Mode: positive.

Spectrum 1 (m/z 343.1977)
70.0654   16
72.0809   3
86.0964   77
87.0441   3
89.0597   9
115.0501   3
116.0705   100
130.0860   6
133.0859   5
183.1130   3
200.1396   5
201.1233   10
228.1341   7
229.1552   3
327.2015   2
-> Fragments with one fitting formula: 116.0705 C5H10NO2+, 89.0597 C4H9O2+, 86.0964 C5H12N+, 70.0654 C4H8N+. Often a marker: 86.0964 (leucine or isoleucine immonium), 70.0654 (proline immonium); isomers are possible. Tentative formulas, best first: C15H27N4O5+ 0.29. Eluted at 1.6 min.

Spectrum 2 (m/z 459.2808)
70.0654   93 [C4H8N+]
72.0809   54 [C4H10N+]
73.0285   20 [C3H5O2+]
79.8858   5
86.0964   100 [C5H12N+]
87.1001   7
88.0391   10 [C3H6NO2+]
89.0596   55 [C4H9O2+]
103.8914   5
109.1009   9 [C8H13+]
116.0706   12 [C5H10NO2+]
120.0806   20 [C8H10N+]
130.0858   6 [C6H12NO2+]
133.0858   28 [C6H13O3+]
136.0753   9 [C8H10NO+]
144.0663   6 [C6H10NO3+]
148.0606   27 [C5H10NO4+]
155.1075   7 [C9H15O2+]
173.1170   20 [C9H17O3+]
185.1643   41 [C10H21N2O+]
187.1079   9 [C8H15N2O3+]
213.1596   26 [C11H21N2O2+]
229.1552   68 [C11H21N2O3+]
230.0771   21 [C8H12N3O5+]
247.1293   32 [C10H19N2O5+]
250.1076   5 [C13H16NO4+]
260.0921   9
275.1476   34
288.1801   23 [C14H26NO5+]
442.2196   7
-> Tentative composition C21H39N4O7+. Eluted at 1.6 min.

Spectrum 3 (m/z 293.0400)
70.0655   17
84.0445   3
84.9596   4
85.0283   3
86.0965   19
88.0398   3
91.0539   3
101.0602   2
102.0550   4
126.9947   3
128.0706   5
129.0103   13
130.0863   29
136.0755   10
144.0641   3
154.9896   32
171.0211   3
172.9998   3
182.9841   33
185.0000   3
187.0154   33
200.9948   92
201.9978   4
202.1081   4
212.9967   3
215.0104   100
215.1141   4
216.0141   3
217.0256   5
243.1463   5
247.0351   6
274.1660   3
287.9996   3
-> Fragments with one fitting formula: 86.0965 C5H12N+, 70.0655 C4H8N+. Often a marker: 86.0965 (leucine or isoleucine immonium), 70.0655 (proline immonium); isomers are possible. Eluted at 1.6 min.

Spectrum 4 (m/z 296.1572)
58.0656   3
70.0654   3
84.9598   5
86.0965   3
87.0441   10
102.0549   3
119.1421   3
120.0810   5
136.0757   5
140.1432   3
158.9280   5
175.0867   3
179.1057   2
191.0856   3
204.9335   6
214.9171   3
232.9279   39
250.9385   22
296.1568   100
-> Tentative composition C12H23N3NaO4+. This ion alone may not settle the call. Eluted at 1.6 min.

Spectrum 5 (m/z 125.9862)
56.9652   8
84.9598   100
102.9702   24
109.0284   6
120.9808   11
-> Reads as calcium adduct ion (CaC3H4NO2+). Eluted at 1.7 min.

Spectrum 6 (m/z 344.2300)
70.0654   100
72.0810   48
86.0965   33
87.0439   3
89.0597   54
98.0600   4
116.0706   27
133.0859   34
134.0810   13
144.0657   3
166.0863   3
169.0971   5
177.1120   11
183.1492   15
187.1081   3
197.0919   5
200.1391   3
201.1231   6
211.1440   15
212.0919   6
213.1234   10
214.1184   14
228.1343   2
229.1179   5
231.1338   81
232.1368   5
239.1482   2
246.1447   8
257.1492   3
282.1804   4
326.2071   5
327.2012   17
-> Fragments with one fitting formula: 134.0810 C5H12NO3+, 133.0859 C6H13O3+, 116.0706 C5H10NO2+, 89.0597 C4H9O2+, 86.0965 C5H12N+, 72.0810 C4H10N+, 70.0654 C4H8N+. Often a marker: 133.0859 (polyethylene glycol unit), 89.0597 (polyethylene glycol unit), 86.0965 (leucine or isoleucine immonium); isomers are possible. Eluted at 1.7 min.

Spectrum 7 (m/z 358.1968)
70.0654   100 [C4H8N+]
71.0688   3
72.0810   33 [C4H10N+]
86.0964   43 [C5H12N+]
87.0441   10 [C4H7O2+]
89.0597   19 [C4H9O2+]
98.0600   3
102.0551   3
103.0389   27 [C4H7O3+]
116.0706   9 [C5H10NO2+]
117.1022   8 [C5H13N2O+]
126.0550   3
130.0863   21 [C6H12NO2+]
131.0702   3
133.0858   11 [C6H13O3+]
142.1226   4
148.0603   5 [C5H10NO4+]
175.0964   3
177.1120   3
183.1129   3
183.1491   14 [C10H19N2O+]
194.0812   2
197.1283   4
201.1236   2
207.1223   2
211.1083   6 [C10H15N2O3+]
211.1437   10 [C11H19N2O2+]
228.1341   9 [C10H18N3O3+]
242.1496   7 [C11H20N3O3+]
243.1339   5 [C11H19N2O4+]
245.1129   81 [C10H17N2O5+]
246.1164   4
341.1813   6
358.1990   14 [C16H28N3O6+ (precursor)]
-> [M+H]+ of C16H27N3O6; a weak lead is Ile-Pro-Glu, CCC(C)C(N)C(=O)N1CCCC1C(=O)NC(CCC(=O)O)C(=O)O or something close to it. Eluted at 1.7 min.
Structure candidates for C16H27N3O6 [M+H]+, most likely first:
- Ile-Pro-Glu, CCC(C)C(N)C(=O)N1CCCC1C(=O)NC(CCC(=O)O)C(=O)O 0.12
- Leu-Pro-Glu, CC(C)CC(N)C(=O)N1CCCC1C(=O)NC(CCC(=O)O)C(=O)O 0.10
- something else 0.78

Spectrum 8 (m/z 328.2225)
70.0654   86 [C4H8N+]
71.0687   2
72.0810   19 [C4H10N+]
73.0287   3
86.0965   15 [C5H12N+]
89.0597   16
98.0599   3
104.0704   2
116.0705   8 [C5H10NO2+]
132.1018   2
133.0858   8
169.1335   14 [C9H17N2O+]
175.0382   2
183.1491   4
185.1647   2
193.0496   8
197.1283   13 [C10H17N2O2+]
211.1438   2
215.1396   7 [C10H19N2O3+]
229.1545   100 [C11H21N2O3+]
230.1580   6
266.0557   2
283.1740   4
309.9833   4
328.2223   13 [C16H30N3O4+ (precursor)]
-> [M+H]+ of C16H29N3O4; a weak lead is Diprotin B, CC(C)CC(NC(=O)C1CCCN1C(=O)C(N)C(C)C)C(=O)O or something close to it. Likely class: Carboxylic acids and derivatives. Eluted at 1.7 min.
Structure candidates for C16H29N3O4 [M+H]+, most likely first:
- Diprotin B, CC(C)CC(NC(=O)C1CCCN1C(=O)C(N)C(C)C)C(=O)O 0.30
- CCC(C)C(NC(=O)C1CCCN1C(=O)C(N)C(C)C)C(=O)O 0.11
- something else 0.59

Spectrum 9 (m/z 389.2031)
70.0654   12 [C4H8N+]
72.0810   58 [C4H10N+]
83.0604   6 [C4H7N2+]
84.0444   31 [C4H6NO+]
86.0965   100 [C5H12N+]
87.0554   4
88.0393   17 [C3H6NO2+]
89.0597   37 [C4H9O2+]
101.0712   3
102.0548   10 [C4H8NO2+]
115.0505   3
116.0706   7 [C5H10NO2+]
129.0655   6 [C5H9N2O2+]
133.0607   41 [C4H9N2O3+]
133.0855   19 [C6H13O3+]
141.0656   7 [C6H9N2O2+]
142.0862   12 [C7H12NO2+]
146.1175   38 [C7H16NO2+]
169.0614   4
173.1283   29 [C8H17N2O2+]
177.1116   7 [C8H17O4+]
181.0612   12 [C8H9N2O3+]
189.1232   25 [C8H17N2O3+]
198.0874   8 [C8H12N3O3+]
199.0714   3
201.1232   15 [C9H17N2O3+]
209.0558   12 [C9H9N2O4+]
216.0980   7 [C8H14N3O4+]
226.0823   20 [C9H12N3O4+]
227.0657   13 [C9H11N2O5+]
231.1712   9 [C11H23N2O3+]
240.1340   9 [C11H18N3O3+]
244.0924   31 [C9H14N3O5+]
294.1435   20 [C14H20N3O4+]
371.1900   4
371.2292   7
-> Tentative composition C16H29N4O7+. Eluted at 1.7 min.
Structure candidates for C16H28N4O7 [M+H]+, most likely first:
- COC(=O)C(CC(C)C)NC(=O)C(CCC(N)=O)NC(=O)C(N)CC(=O)O (in silico) 0.05
- COC(=O)C(CC(C)C)NC(=O)C(CC(=O)O)NC(=O)C(N)CCC(N)=O (in silico) 0.05
- Gln-Leu-Glu, CC(C)CC(NC(=O)C(N)CCC(N)=O)C(=O)NC(CCC(=O)O)C(=O)O 0.05
- something else 0.85

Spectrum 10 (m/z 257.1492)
84.0444   52 [C4H6NO+]
86.0965   100 [C5H12N+]
87.0996   2
89.0598   5 [C4H9O2+]
102.0912   4
104.1068   2
129.0657   8 [C5H9N2O2+]
133.0859   3
141.0656   8 [C6H9N2O2+]
146.1175   57 [C7H16NO2+]
193.1383   3
197.1283   66 [C10H17N2O2+]
198.1317   4
225.1232   6 [C11H17N2O3+]
239.1481   2
257.1489   8 [C12H21N2O4+ (precursor)]
-> C12H21N2O4+; most likely C12H20N2O4 as [M+H]+. No structure assigned. Likely class: Carboxylic acids and derivatives. Eluted at 1.7 min.
Structure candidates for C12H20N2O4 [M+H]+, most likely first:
- Pyroglutamylleucine methyl ester, COC(=O)C(CC(C)C)NC(=O)C1CCC(=O)N1 0.18
- something else 0.82

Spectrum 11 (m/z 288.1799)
70.0654   5 [C4H8N+]
72.0810   10 [C4H10N+]
81.0698   2
84.0445   5 [C4H6NO+]
86.0601   25 [C4H8NO+]
86.0964   58 [C5H12N+]
87.0441   23 [C4H7O2+]
93.0699   5 [C7H9+]
98.0600   88 [C5H8NO+]
115.0865   17
116.0705   15 [C5H10NO2+]
121.1011   12 [C9H13+]
126.0549   33 [C6H8NO2+]
129.1021   11
131.0853   4 [C10H11+]
132.1018   10 [C6H14NO2+]
139.1115   4 [C9H15O+]
142.0863   3
143.0812   8
144.0655   12 [C6H10NO3+]
146.1174   43 [C7H16NO2+]
149.0960   25 [C10H13O+]
154.0860   7 [C8H12NO2+]
158.0811   3
166.1225   9 [C10H16NO+]
167.1065   3
176.0916   36 [C7H14NO4+]
184.1331   17 [C10H18NO2+]
202.1436   3
206.1539   10 [C13H20NO+]
217.1549   5
224.1644   11 [C13H22NO2+]
234.1487   10 [C14H20NO2+]
252.1591   78 [C14H22NO3+]
253.1622   6
288.1798   100 [C14H26NO5+ (precursor)]
-> C14H26NO5+; most likely C14H25NO5 as [M+H]+. No structure assigned. Eluted at 1.8 min.

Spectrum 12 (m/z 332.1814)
70.0654   3
72.0810   13 [C4H10N+]
74.0602   3
84.0444   6 [C4H6NO+]
86.0964   100 [C5H12N+]
87.0997   9
98.0599   2
100.0758   4 [C5H10NO+]
102.0547   6 [C4H8NO2+]
115.0862   2
124.0392   2
128.0705   49 [C6H10NO2+]
132.1018   3
141.0657   20 [C6H9N2O2+]
143.1178   4 [C7H15N2O+]
146.1174   87 [C7H16NO2+]
147.1207   3
149.0598   4
159.0764   23 [C6H11N2O3+]
169.0608   5 [C7H9N2O3+]
173.1284   4
185.1646   7 [C10H21N2O+]
186.1683   9
187.0712   12 [C7H11N2O4+]
201.1231   8 [C9H17N2O3+]
203.1388   6 [C9H19N2O3+]
213.1593   3
214.1634   4
217.1543   3
252.1595   2
254.1493   4 [C12H20N3O3+]
261.1442   3
288.1794   4
314.1982   4
-> Tentative composition C14H26N3O6+. Eluted at 1.8 min.

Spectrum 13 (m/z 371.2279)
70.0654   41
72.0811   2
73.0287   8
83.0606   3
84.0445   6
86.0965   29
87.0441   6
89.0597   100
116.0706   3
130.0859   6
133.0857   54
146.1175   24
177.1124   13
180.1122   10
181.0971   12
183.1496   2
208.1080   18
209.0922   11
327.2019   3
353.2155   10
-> Tentative formulas, best first: C17H31N4O5+ 0.80. The first would be C17H30N4O5 as [M+H]+. If C17H31N4O5+: fragment formulas: 209.0922 C10H13N2O3+, 208.1080 C10H14N3O2+, 181.0971 C9H13N2O2+, 180.1122 C9H14N3O+, 146.1175 C7H16NO2+, 130.0859 C6H12NO2+, 87.0441 C4H7O2+, 86.0965 C5H12N+, 84.0445 C4H6NO+, 73.0287 C3H5O2+, 70.0654 C4H8N+. Eluted at 1.8 min.

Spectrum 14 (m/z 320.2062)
70.0653   4
87.0441   5 [C4H7O2+]
98.0600   29 [C5H8NO+]
114.0549   7 [C5H8NO2+]
116.0705   100 [C5H10NO2+]
117.0739   3
120.0477   3
149.0742   3
191.0847   14
303.1365   5
-> Tentative composition C15H30NO6+. This ion alone may not settle the call. Eluted at 1.8 min.

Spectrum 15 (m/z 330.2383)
69.0701   2
70.0654   25 [C4H8N+]
72.0810   41 [C4H10N+]
86.0964   100 [C5H12N+]
87.0998   3
118.0860   3
128.0705   2
146.1175   4
156.1386   5 [C9H18NO+]
157.0971   14 [C7H13N2O2+]
185.0920   8 [C8H13N2O3+]
185.1647   70 [C10H21N2O+]
186.1685   3
213.1596   31 [C11H21N2O2+]
217.1546   9 [C10H21N2O3+]
243.1701   13 [C12H23N2O3+]
-> C16H32N3O4+; most likely C16H31N3O4 as [M+H]+. No structure assigned. Eluted at 1.8 min.
Structure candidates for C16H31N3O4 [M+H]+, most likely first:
- Leu-Val-Val, CC(C)CC(N)C(=O)NC(C(=O)NC(C(=O)O)C(C)C)C(C)C 0.11
- Ile-Val-Val, CCC(C)C(N)C(=O)NC(C(=O)NC(C(=O)O)C(C)C)C(C)C 0.05
- Val-Ile-Val, CCC(C)C(NC(=O)C(N)C(C)C)C(=O)NC(C(=O)O)C(C)C 0.05
- Val-Leu-Val, CC(C)CC(NC(=O)C(N)C(C)C)C(=O)NC(C(=O)O)C(C)C 0.03
- something else 0.76

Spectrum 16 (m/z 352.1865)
60.0448   8 [C2H6NO+]
72.0810   43 [C4H10N+]
86.0964   4
87.0553   9 [C3H7N2O+]
114.0913   8 [C6H12NO+]
120.0807   24 [C8H10N+]
129.1026   2
132.1016   4 [C6H14NO2+]
136.0756   27 [C8H10NO+]
159.1127   100 [C7H15N2O2+]
160.1165   3
166.0862   24 [C9H12NO2+]
180.1014   4 [C10H14NO2+]
187.1075   28 [C8H15N2O3+]
189.1235   4
193.0965   2
207.1122   2
221.0919   5 [C11H13N2O3+]
221.1283   3
253.1181   11 [C12H17N2O4+]
322.1725   6
352.1846   9 [C17H26N3O5+ (precursor)]
-> [M+H]+ of C17H25N3O5; a weak lead is Val-Ser-Phe, CC(C)C(N)C(=O)NC(CO)C(=O)NC(Cc1ccccc1)C(=O)O or something close to it. Likely class: Polypeptides. Eluted at 1.8 min.
Structure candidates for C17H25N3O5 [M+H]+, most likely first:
- Val-Ser-Phe, CC(C)C(N)C(=O)NC(CO)C(=O)NC(Cc1ccccc1)C(=O)O 0.69
- Ser-Val-Phe, CC(C)C(NC(=O)C(N)CO)C(=O)NC(Cc1ccccc1)C(=O)O 0.04
- something else 0.27

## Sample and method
Source given for the study: environmental samples
Instrument: Q Exactive
Study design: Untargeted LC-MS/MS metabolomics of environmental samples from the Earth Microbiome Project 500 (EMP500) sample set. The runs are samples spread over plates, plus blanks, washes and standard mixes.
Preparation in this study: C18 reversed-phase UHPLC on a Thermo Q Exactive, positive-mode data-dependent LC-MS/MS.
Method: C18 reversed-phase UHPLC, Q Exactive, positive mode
Project: EMP 500 Metabolomics
